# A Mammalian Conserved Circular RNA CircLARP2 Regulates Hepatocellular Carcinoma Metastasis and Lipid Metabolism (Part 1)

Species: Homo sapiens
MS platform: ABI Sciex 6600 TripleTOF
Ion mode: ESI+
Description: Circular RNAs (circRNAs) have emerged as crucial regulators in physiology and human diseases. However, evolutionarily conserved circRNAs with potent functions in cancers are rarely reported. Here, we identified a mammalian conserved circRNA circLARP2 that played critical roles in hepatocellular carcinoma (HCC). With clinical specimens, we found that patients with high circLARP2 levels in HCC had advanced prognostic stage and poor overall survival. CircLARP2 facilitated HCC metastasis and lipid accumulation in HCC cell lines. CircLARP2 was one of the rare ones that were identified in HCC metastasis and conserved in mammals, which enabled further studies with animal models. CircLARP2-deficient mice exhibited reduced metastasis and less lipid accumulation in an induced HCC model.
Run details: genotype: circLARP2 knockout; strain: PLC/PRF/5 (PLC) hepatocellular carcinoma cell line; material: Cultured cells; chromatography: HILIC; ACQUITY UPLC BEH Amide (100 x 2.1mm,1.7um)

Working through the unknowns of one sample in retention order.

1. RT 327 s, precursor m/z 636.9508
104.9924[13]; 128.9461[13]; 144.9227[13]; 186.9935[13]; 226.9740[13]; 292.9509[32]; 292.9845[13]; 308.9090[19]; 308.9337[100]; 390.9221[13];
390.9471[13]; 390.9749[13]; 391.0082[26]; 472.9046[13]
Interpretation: Reads as inorganic or metal-containing ion.

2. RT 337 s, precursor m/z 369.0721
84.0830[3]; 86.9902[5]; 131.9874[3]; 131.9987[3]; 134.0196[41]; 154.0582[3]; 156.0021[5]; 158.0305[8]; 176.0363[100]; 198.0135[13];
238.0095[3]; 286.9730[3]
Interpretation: Candidate ion formulas, none certain: C15H17N2O7S+ 0.09.

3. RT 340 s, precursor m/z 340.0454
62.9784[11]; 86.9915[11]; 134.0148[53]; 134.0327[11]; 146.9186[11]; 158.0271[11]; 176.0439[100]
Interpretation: Candidate ion formulas, none certain: C12H15NNaO7S+ 0.39.

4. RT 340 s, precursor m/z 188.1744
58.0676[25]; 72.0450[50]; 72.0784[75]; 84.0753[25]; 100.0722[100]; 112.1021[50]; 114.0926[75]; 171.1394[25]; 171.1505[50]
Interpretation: Low-mass fragments fit 72.0450 C3H6NO+.

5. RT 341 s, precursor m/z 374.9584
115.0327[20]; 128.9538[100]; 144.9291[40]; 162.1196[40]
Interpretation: Reads as inorganic or metal-containing ion.

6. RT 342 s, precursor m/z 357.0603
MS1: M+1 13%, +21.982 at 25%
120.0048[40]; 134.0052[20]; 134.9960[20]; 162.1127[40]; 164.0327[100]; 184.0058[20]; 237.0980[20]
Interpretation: Candidate ion formulas, none certain: C10H19N2O8P2+ 0.22.

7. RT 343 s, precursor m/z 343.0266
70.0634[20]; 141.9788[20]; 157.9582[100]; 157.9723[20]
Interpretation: Reads as inorganic or metal-containing ion.

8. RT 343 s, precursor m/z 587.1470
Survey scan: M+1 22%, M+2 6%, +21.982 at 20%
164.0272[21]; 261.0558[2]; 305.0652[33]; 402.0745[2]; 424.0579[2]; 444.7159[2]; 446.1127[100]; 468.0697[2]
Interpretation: Candidate ion formulas, none certain: C20H32N2O16P+ 0.11.
